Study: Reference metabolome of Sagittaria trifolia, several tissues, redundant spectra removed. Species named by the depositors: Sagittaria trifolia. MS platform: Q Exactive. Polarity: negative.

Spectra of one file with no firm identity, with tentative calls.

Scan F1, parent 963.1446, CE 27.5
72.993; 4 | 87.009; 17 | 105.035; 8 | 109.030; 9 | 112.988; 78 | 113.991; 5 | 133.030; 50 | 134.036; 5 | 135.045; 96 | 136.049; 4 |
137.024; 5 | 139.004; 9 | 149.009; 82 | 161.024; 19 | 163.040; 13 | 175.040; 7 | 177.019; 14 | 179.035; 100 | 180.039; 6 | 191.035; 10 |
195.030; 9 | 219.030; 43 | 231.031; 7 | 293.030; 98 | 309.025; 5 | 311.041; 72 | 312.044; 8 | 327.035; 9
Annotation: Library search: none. No confident formula. By mass alone: 109.030 C6H5O2-, 87.009 C3H3O3-.

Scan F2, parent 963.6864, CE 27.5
81.035; 7 = C5H5O- | 83.050; 13 = C5H7O- | 225.161; 10 = C12H21N2O2- | 451.329; 8 | 903.666; 100 = C48H87N8O8- | 904.671; 4
Annotation: [M+CH3COO]- of C48H88N8O8; best candidate, uncertain: O=C1CCCCC(=O)NCCCCCCNC(=O)CCCCC(=O)NCCCCCCNC(=O)CCCCC(=O)NCCCCCCNC(=O)CCCCC(=O)NCCCCCCN1.
Possible structures for C48H88N8O8 [M+CH3COO]- (probability): O=C1CCCCC(=O)NCCCCCCNC(=O)CCCCC(=O)NCCCCCCNC(=O)CCCCC(=O)NCCCCCCNC(=O)CCCCC(=O)NCCCCCCN1, p=68% | something else, p=32%

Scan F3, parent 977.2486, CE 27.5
117.035; 40 = C8H5O- | 119.050; 20 = C8H7O- | 145.030; 100 = C9H5O2- | 163.040; 20 = C9H7O3- | 795.237; 9 = C36H43O20- | 941.272; 41 = C45H49O22-
Annotation: Ion C45H50ClO22-, likely [M+Cl]- of C45H50O22; structure open.
